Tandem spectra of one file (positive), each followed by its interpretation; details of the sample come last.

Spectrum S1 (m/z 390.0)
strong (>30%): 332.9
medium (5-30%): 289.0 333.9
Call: Likely inorganic or metal-containing ion. Confidence 0.65. Elutes at 12.7 min.

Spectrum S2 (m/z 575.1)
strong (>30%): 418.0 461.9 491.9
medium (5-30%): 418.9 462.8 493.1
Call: Likely inorganic or metal-containing ion. Confidence 0.65. Elutes at 11.1 min.

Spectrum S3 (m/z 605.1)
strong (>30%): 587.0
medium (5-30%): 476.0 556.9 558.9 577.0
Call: Likely inorganic or metal-containing ion. Confidence 0.65. Elutes at 11.2 min.

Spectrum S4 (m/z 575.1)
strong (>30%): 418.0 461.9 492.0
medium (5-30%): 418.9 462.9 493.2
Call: Likely inorganic or metal-containing ion. Confidence 0.65. Elutes at 11.0 min.

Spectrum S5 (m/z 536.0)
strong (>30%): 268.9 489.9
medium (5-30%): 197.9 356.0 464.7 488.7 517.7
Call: Likely inorganic or metal-containing ion. Confidence 0.65. Elutes at 12.8 min.

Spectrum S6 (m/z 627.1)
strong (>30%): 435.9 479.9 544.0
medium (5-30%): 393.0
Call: Likely inorganic or metal-containing ion. Confidence 0.65. Elutes at 10.5 min.

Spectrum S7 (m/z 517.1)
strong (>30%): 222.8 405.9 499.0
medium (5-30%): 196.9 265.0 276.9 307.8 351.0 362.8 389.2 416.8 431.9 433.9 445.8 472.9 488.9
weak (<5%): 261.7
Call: Likely inorganic or metal-containing ion. Confidence 0.65. Elutes at 14.4 min.

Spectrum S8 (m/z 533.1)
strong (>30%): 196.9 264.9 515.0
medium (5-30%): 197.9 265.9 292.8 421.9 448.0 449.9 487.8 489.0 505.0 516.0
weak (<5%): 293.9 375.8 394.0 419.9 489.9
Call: Likely inorganic or metal-containing ion. Confidence 0.65. Elutes at 15.0 min.

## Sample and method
Species: Microcystis aeruginosa
Acquired on: LCQ Classic
Data set: Microcystis aeruginosa
Tags: proteomics
